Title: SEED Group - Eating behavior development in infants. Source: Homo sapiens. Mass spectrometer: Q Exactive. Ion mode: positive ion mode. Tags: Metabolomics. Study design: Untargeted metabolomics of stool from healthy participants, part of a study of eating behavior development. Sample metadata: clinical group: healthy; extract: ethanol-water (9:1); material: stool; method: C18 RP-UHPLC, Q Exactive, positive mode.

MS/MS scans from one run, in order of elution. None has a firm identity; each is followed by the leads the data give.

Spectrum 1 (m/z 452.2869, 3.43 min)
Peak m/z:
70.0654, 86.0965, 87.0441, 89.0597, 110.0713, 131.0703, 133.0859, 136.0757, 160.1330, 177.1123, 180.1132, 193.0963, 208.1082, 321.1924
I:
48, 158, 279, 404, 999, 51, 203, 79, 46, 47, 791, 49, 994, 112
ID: By mass alone: 136.0757 C8H10NO+, 133.0859 C6H13O3+, 131.0703 C6H11O3+, 89.0597 C4H9O2+, 87.0441 C4H7O2+, 86.0965 C5H12N+.

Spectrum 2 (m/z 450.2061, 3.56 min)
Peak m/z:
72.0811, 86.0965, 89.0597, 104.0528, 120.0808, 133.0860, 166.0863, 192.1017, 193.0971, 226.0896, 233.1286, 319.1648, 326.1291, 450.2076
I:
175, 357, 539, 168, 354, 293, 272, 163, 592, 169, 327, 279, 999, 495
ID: By mass alone: 133.0860 C6H13O3+, 120.0808 C8H10N+, 89.0597 C4H9O2+, 86.0965 C5H12N+, 72.0811 C4H10N+. Formula candidates: C22H32N3O5S+ (score 0.12, explains 96%).

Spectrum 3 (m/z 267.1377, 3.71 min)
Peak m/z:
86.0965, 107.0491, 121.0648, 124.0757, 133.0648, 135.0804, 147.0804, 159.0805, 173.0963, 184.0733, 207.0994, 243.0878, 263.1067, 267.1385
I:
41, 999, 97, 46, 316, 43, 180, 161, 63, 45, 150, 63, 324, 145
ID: Ion C18H19O2+, likely [M+H]+ of C18H18O2; structure open. Estimated probability 0.74.
Candidates for C18H18O2 [M+H]+, with the chance of each: 4b,5,6,10b,11,12-hexahydrochrysene-2,8-diol, Oc1ccc2c(c1)CCC1c3ccc(O)cc3CCC21 (0.08); Oc1ccc2c(c1)CCC1(C2)Cc2ccc(O)cc2C1 (0.05); Oc1ccc2c(c1)CC1(CC2)Cc2ccc(O)cc2C1 (0.04); not listed (0.83)
Peak assignments: 107.0491 = C7H7O+; 121.0648 = C8H9O+; 133.0648 = C9H9O+; 135.0804 = C9H11O+; 147.0804 = C10H11O+; 159.0805 = C11H11O+; 173.0963 = C12H13O+ (C6H6O lost); 267.1385 = precursor

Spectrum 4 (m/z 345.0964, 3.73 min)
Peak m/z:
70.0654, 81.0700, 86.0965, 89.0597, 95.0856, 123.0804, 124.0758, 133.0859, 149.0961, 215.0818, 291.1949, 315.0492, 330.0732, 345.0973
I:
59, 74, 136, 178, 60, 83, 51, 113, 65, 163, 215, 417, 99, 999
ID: By mass alone: 149.0961 C10H13O+, 133.0859 C6H13O3+, 124.0758 C7H10NO+, 123.0804 C8H11O+, 95.0856 C7H11+, 89.0597 C4H9O2+, 86.0965 C5H12N+, 81.0700 C6H9+, 70.0654 C4H8N+.

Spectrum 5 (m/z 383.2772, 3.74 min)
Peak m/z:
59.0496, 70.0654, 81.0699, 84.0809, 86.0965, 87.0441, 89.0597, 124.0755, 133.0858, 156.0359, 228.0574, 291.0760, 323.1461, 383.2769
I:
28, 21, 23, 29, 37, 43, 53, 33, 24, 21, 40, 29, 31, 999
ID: By mass alone: 89.0597 C4H9O2+, 87.0441 C4H7O2+, 86.0965 C5H12N+, 84.0809 C5H10N+, 81.0699 C6H9+, 70.0654 C4H8N+, 59.0496 C3H7O+.

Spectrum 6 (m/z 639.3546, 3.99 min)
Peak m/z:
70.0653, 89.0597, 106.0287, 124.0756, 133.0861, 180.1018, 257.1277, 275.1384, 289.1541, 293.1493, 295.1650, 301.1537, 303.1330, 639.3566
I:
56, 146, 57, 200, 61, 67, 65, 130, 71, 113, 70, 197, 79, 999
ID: By mass alone: 133.0861 C6H13O3+, 124.0756 C7H10NO+, 89.0597 C4H9O2+, 70.0653 C4H8N+.

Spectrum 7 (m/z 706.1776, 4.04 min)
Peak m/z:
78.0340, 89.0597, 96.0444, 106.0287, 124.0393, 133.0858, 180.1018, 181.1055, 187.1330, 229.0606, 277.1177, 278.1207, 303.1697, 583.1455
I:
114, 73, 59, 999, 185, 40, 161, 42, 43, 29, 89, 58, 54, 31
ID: Ion C36H28N5O11+, likely [M+H]+ of C36H27N5O11; structure open. Class: Carboxylic acids and derivatives. Estimated probability 0.76.
Candidates for C36H27N5O11 [M+H]+, with the chance of each: O=C(OC1C(O)C(OC(=O)c2cccnc2)C(OC(=O)c2cccnc2)C(OC(=O)c2cccnc2)C1OC(=O)c1cccnc1)c1cccnc1 (0.18); O=CC(OC(=O)c1cccnc1)C(OC(=O)c1cccnc1)C(OC(=O)c1cccnc1)C(COC(=O)c1cccnc1)OC(=O)c1cccnc1 (0.10); O=C(OCC1OC(OC(=O)c2cccnc2)C(OC(=O)c2cccnc2)C(OC(=O)c2cccnc2)C1OC(=O)c1cccnc1)c1cccnc1 (in silico) (0.07); O=C(OCC1OC(COC(=O)c2cccnc2)(OC(=O)c2cccnc2)C(OC(=O)c2cccnc2)C1OC(=O)c1cccnc1)c1cccnc1 (in silico) (0.03); not listed (0.62)
Peak assignments: 78.0340 = C5H4N+; 89.0597 = C4H9O2+; 96.0444 = C5H6NO+; 106.0287 = C6H4NO+; 124.0393 = C6H6NO2+; 133.0858 = C6H13O3+; 180.1018 = C10H14NO2+; 277.1177 = C14H17N2O4+

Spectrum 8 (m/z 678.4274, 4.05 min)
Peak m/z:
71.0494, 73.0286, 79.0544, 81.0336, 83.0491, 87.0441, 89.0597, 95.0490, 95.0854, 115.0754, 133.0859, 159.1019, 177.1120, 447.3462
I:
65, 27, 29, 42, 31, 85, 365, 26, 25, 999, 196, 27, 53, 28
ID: Ion C30H64NO15+, likely [M+NH4]+ of C30H60O15; structure open. This scan alone may not settle the call. Estimated probability 0.79.
Candidates for C30H60O15 [M+NH4]+, with the chance of each: CCCC(=O)OCCOCCOCCOCCOCCOCCOCCOCCOCCOCCOCCOCCOCCO (in silico) (0.10); C=COCCOCCOCCOCCOCCOCCOCCOCCOCCOCCOCCOCCOCCOCCO (0.08); CC(C)C(=O)OCCOCCOCCOCCOCCOCCOCCOCCOCCOCCOCCOCCOCCO (in silico) (0.03); not listed (0.79)
Peak assignments: 71.0494 = C4H7O+; 81.0336 = C5H5O+; 87.0441 = C4H7O2+; 89.0597 = C4H9O2+; 115.0754 = C6H11O2+; 133.0859 = C6H13O3+; 177.1120 = C8H17O4+

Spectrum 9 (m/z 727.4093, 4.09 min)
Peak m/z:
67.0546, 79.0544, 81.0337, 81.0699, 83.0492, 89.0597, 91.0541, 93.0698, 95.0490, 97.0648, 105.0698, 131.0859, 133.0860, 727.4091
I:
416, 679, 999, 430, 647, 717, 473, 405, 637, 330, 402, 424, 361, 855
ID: By mass alone: 133.0860 C6H13O3+, 131.0859 C10H11+, 105.0698 C8H9+, 97.0648 C6H9O+, 93.0698 C7H9+, 91.0541 C7H7+, 89.0597 C4H9O2+, 83.0492 C5H7O+, 81.0699 C6H9+, 81.0337 C5H5O+, 79.0544 C6H7+, 67.0546 C5H7+.

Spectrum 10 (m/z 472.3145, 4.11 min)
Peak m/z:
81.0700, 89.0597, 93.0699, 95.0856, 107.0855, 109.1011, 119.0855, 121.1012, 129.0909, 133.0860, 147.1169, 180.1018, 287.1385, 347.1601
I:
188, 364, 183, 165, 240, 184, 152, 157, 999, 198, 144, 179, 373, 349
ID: By mass alone: 147.1169 C11H15+, 133.0860 C6H13O3+, 129.0909 C7H13O2+, 121.1012 C9H13+, 119.0855 C9H11+, 109.1011 C8H13+, 107.0855 C8H11+, 95.0856 C7H11+, 93.0699 C7H9+, 89.0597 C4H9O2+, 81.0700 C6H9+.

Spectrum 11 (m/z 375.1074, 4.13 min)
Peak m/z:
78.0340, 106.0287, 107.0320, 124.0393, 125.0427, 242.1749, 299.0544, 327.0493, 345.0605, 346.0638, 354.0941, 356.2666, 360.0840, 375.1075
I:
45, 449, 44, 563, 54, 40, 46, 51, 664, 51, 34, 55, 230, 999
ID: Ion C19H19O8+, likely [M+H]+ of C19H18O8; structure open.

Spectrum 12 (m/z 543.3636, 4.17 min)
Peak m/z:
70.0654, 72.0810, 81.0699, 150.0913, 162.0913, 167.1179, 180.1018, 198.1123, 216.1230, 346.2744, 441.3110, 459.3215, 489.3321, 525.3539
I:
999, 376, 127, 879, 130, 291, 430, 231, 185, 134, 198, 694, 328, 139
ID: Tentative composition C28H51N2O8+. Estimated probability 0.87.
Candidates for C28H47NO8 [M+NH4]+, with the chance of each: Tumonoic Acid B, CCCCCCCC=C(C)C(O)C(C)C(=O)N1CCCC1C(=O)OC(C(=O)OC(C)C(=O)O)C(C)CC (0.14); not listed (0.86)
Peak assignments: 70.0654 = C4H8N+; 72.0810 = C4H10N+; 81.0699 = C6H9+; 150.0913 = C9H12NO+; 162.0913 = C10H12NO+; 167.1179 = C9H15N2O+; 180.1018 = C10H14NO2+; 198.1123 = C10H16NO3+; 216.1230 = C10H18NO4+; 346.2744 = C22H36NO2+; 441.3110 = C27H41N2O3+; 459.3215 = C27H43N2O4+ (CH8O4 lost); 489.3321 = C28H45N2O5+ (3 H2O lost); 525.3539 = C28H49N2O7+ (H2O lost)

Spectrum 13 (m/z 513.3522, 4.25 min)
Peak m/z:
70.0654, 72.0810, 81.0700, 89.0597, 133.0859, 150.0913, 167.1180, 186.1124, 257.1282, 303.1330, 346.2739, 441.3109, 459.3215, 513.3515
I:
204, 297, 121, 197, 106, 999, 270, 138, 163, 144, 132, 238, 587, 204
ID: Tentative composition C27H49N2O7+. Estimated probability 0.57.
Peak assignments: 70.0654 = C4H8N+; 72.0810 = C4H10N+; 81.0700 = C6H9+; 150.0913 = C9H12NO+; 167.1180 = C9H15N2O+; 186.1124 = C9H16NO3+; 257.1282 = C15H17N2O2+; 346.2739 = C22H36NO2+; 441.3109 = C27H41N2O3+ (H8O4 lost); 459.3215 = C27H43N2O4+ (3 H2O lost); 513.3515 = precursor

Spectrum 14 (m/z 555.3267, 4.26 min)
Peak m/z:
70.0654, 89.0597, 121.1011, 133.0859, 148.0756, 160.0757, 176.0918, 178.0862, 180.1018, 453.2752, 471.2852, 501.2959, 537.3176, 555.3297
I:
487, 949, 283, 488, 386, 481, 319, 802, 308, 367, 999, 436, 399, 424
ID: Tentative composition C28H47N2O9+. Estimated probability 0.80.
Peak assignments: 70.0654 = C4H8N+; 89.0597 = C4H9O2+; 121.1011 = C9H13+; 133.0859 = C6H13O3+; 148.0756 = C9H10NO+; 160.0757 = C10H10NO+; 176.0918 = C7H14NO4+; 178.0862 = C10H12NO2+; 180.1018 = C10H14NO2+; 453.2752 = C27H37N2O4+; 471.2852 = C27H39N2O5+ (CH8O4 lost); 501.2959 = C28H41N2O6+ (3 H2O lost); 537.3176 = C28H45N2O8+ (H2O lost); 555.3297 = precursor

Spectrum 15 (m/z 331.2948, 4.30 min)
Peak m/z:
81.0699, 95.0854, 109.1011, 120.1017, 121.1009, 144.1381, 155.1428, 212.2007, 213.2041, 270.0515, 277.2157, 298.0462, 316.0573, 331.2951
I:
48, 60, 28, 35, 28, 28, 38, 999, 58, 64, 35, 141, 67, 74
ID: Ion C18H39N2O3+, likely [M]+ of C18H39N2O3; structure open. Class: Fatty Acyls. Estimated probability 0.82.
Candidates for C18H39N2O3 [M]+, with the chance of each: CCCCCCCCCC(=O)NCCC[N+](C)(C)CC(O)CO (0.51); not listed (0.49)
Peak assignments: 81.0699 = C6H9+; 95.0854 = C7H11+; 212.2007 = C13H26NO+; 331.2951 = precursor

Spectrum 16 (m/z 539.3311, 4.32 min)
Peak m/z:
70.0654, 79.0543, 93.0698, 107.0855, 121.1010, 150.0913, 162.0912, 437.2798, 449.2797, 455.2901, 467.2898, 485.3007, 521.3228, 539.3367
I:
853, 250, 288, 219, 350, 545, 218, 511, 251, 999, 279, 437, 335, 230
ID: Mass differences fit H2O to 521.3228, 3 H2O to 485.3007. Formula candidates: C28H47N2O8+ (score 0.73, explains 100%). If right, neutral C28H46N2O8, [M+H]+. Assuming C28H47N2O8+: fragments: 521.3228 C28H45N2O7+, 485.3007 C28H41N2O5+, 467.2898 C28H39N2O4+, 455.2901 C27H39N2O4+, 449.2797 C28H37N2O3+, 437.2798 C27H37N2O3+, 162.0912 C10H12NO+, 150.0913 C9H12NO+, 121.1010 C9H13+, 107.0855 C8H11+, 93.0698 C7H9+, 79.0543 C6H7+, 70.0654 C4H8N+.

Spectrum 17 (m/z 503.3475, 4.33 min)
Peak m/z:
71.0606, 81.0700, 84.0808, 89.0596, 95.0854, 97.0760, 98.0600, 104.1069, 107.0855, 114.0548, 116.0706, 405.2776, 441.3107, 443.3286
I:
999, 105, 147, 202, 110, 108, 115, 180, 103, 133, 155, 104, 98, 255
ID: Tentative composition C29H47N2O5+. Estimated probability 0.80.
Peak assignments: 71.0606 = C3H7N2+; 81.0700 = C6H9+; 84.0808 = C5H10N+; 95.0854 = C7H11+; 97.0760 = C5H9N2+; 98.0600 = C5H8NO+; 104.1069 = C5H14NO+; 107.0855 = C8H11+; 114.0548 = C5H8NO2+; 116.0706 = C5H10NO2+; 405.2776 = C28H37O2+ (CH10N2O3 lost); 441.3107 = C27H41N2O3+ (C2H6O2 lost); 443.3286 = C27H43N2O3+ (C2H4O2 lost)

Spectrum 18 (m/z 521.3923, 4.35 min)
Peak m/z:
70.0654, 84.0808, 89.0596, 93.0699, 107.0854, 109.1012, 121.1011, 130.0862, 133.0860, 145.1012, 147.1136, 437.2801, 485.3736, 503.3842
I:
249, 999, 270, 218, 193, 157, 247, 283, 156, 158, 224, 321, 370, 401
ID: Tentatively Lys-DCA, CC(CCC(=O)NC(CCCCN)C(=O)O)C1CCC2C3CCC4CC(O)CCC4(C)C3CC(O)C12C or a related isomer (C30H52N2O5, [M+H]+). Estimated probability 0.56.
Candidates for C30H52N2O5 [M+H]+, with the chance of each: Lys-CDCA, CC(CCC(=O)NC(CCCCN)C(=O)O)C1CCC2C3C(O)CC4CC(O)CCC4(C)C3CCC12C (0.07); Lys-DCA, CC(CCC(=O)NC(CCCCN)C(=O)O)C1CCC2C3CCC4CC(O)CCC4(C)C3CC(O)C12C (0.03); not listed (0.90)
Peak assignments: 70.0654 = C4H8N+; 84.0808 = C5H10N+; 93.0699 = C7H9+; 107.0854 = C8H11+; 109.1012 = C8H13+; 121.1011 = C9H13+; 130.0862 = C6H12NO2+; 145.1012 = C11H13+; 147.1136 = C6H15N2O2+; 485.3736 = C30H49N2O3+ (2 H2O lost); 503.3842 = C30H51N2O4+ (H2O lost)

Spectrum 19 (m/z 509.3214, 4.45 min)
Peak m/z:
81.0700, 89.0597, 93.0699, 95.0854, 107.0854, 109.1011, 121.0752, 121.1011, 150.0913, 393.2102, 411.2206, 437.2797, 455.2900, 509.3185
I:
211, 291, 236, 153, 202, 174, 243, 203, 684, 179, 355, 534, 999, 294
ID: Ion C27H45N2O7+, likely [M+H]+ of C27H44N2O7; structure open. Estimated probability 0.73.
Peak assignments: 81.0700 = C6H9+; 93.0699 = C7H9+; 95.0854 = C7H11+; 107.0854 = C8H11+; 109.1011 = C8H13+; 121.0752 = C7H9N2+; 121.1011 = C9H13+; 150.0913 = C9H12NO+; 437.2797 = C27H37N2O3+ (H8O4 lost); 455.2900 = C27H39N2O4+ (3 H2O lost); 509.3185 = precursor

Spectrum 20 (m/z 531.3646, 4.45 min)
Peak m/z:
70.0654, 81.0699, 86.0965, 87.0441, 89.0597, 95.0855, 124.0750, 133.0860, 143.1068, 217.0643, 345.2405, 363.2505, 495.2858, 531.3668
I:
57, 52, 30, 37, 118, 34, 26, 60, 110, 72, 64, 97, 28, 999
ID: By mass alone: 143.1068 C8H15O2+, 133.0860 C6H13O3+, 95.0855 C7H11+, 89.0597 C4H9O2+, 87.0441 C4H7O2+, 86.0965 C5H12N+, 81.0699 C6H9+, 70.0654 C4H8N+. Formula candidates: C27H51N2O8+ (score 0.11, explains 90%).

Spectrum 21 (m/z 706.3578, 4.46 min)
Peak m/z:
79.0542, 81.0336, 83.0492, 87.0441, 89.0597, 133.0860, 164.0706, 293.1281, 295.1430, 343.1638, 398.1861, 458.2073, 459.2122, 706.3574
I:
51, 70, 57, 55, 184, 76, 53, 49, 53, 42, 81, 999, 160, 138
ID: Tentative composition C41H48N5O6+. Estimated probability 0.51.
Peak assignments: 79.0542 = C6H7+; 81.0336 = C5H5O+; 83.0492 = C5H7O+; 87.0441 = C4H7O2+; 164.0706 = C9H10NO2+; 293.1281 = C18H17N2O2+; 295.1430 = C18H19N2O2+; 398.1861 = C25H24N3O2+; 458.2073 = C27H28N3O4+; 706.3574 = precursor

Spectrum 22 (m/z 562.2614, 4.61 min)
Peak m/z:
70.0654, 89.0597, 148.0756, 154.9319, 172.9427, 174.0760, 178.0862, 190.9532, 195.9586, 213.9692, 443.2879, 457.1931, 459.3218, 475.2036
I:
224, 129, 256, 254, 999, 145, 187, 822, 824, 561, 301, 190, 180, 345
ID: By mass alone: 89.0597 C4H9O2+, 70.0654 C4H8N+.

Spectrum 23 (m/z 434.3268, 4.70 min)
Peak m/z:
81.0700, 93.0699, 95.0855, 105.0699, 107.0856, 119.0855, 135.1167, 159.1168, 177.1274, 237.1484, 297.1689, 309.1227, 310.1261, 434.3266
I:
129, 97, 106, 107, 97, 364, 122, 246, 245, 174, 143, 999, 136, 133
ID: Tentative composition C26H44NO4+. Estimated probability 0.72.
Peak assignments: 81.0700 = C6H9+; 93.0699 = C7H9+; 95.0855 = C7H11+; 105.0699 = C8H9+; 107.0856 = C8H11+; 119.0855 = C9H11+; 135.1167 = C10H15+; 159.1168 = C12H15+; 177.1274 = C12H17O+; 237.1484 = C14H21O3+; 434.3266 = precursor

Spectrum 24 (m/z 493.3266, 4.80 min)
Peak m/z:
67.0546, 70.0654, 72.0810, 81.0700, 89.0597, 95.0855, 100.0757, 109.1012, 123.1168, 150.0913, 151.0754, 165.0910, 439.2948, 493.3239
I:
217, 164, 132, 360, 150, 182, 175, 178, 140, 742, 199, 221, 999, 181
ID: Tentative composition C27H45N2O6+. Estimated probability 0.78.
Peak assignments: 67.0546 = C5H7+; 70.0654 = C4H8N+; 72.0810 = C4H10N+; 81.0700 = C6H9+; 95.0855 = C7H11+; 100.0757 = C5H10NO+; 109.1012 = C8H13+; 123.1168 = C9H15+; 150.0913 = C9H12NO+; 151.0754 = C9H11O2+; 165.0910 = C10H13O2+; 439.2948 = C27H39N2O3+ (3 H2O lost); 493.3239 = precursor

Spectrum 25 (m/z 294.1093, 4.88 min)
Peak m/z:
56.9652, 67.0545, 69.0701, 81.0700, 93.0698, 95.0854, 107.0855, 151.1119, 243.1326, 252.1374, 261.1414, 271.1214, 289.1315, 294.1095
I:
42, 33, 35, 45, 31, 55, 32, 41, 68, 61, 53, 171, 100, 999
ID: By mass alone: 151.1119 C10H15O+, 107.0855 C8H11+, 95.0854 C7H11+, 93.0698 C7H9+, 81.0700 C6H9+, 69.0701 C5H9+, 67.0545 C5H7+.

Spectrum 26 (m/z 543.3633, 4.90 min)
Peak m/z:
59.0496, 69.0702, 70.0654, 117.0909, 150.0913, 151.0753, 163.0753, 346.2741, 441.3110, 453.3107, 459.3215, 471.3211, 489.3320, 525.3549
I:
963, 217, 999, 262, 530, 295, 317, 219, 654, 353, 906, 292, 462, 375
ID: Tentative composition C28H51N2O8+. Estimated probability 0.74.
Peak assignments: 59.0496 = C3H7O+; 69.0702 = C5H9+; 70.0654 = C4H8N+; 117.0909 = C6H13O2+; 150.0913 = C9H12NO+; 151.0753 = C9H11O2+; 163.0753 = C10H11O2+; 346.2741 = C22H36NO2+; 441.3110 = C27H41N2O3+; 453.3107 = C28H41N2O3+ (H10O5 lost); 459.3215 = C27H43N2O4+ (CH8O4 lost); 471.3211 = C28H43N2O4+ (H8O4 lost); 489.3320 = C28H45N2O5+ (3 H2O lost); 525.3549 = C28H49N2O7+ (H2O lost)

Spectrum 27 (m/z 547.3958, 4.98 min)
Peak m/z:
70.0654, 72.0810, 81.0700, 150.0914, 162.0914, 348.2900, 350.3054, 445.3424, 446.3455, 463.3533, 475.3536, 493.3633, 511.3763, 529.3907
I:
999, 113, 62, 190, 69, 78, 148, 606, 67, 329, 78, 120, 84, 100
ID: Mass differences fit 3 H2O to 493.3633. By mass alone: 150.0914 C9H12NO+, 81.0700 C6H9+, 72.0810 C4H10N+, 70.0654 C4H8N+. Formula candidates: C28H55N2O8+ (score 0.32, explains 92%).

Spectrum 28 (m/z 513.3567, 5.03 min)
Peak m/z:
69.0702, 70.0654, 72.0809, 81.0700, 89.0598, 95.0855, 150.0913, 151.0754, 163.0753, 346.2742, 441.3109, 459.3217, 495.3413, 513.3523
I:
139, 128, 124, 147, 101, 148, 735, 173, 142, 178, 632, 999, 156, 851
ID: By mass alone: 150.0913 C9H12NO+, 95.0855 C7H11+, 89.0598 C4H9O2+, 81.0700 C6H9+, 72.0809 C4H10N+, 70.0654 C4H8N+, 69.0702 C5H9+.

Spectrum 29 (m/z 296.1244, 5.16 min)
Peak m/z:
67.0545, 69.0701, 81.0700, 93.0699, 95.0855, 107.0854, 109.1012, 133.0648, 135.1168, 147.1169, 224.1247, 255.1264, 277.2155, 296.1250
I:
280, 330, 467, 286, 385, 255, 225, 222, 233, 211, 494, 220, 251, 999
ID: Composition C16H19NNaO3+; not identified further. Class: Benzodioxoles. Another ion of the same compound would help confirm this. Estimated probability 0.94.
Peak assignments: 67.0545 = C5H7+; 69.0701 = C5H9+; 81.0700 = C6H9+; 93.0699 = C7H9+; 95.0855 = C7H11+; 107.0854 = C8H11+; 109.1012 = C8H13+; 133.0648 = C9H9O+; 135.1168 = C10H15+; 147.1169 = C11H15+; 255.1264 = C16H17NO2+•; 296.1250 = precursor
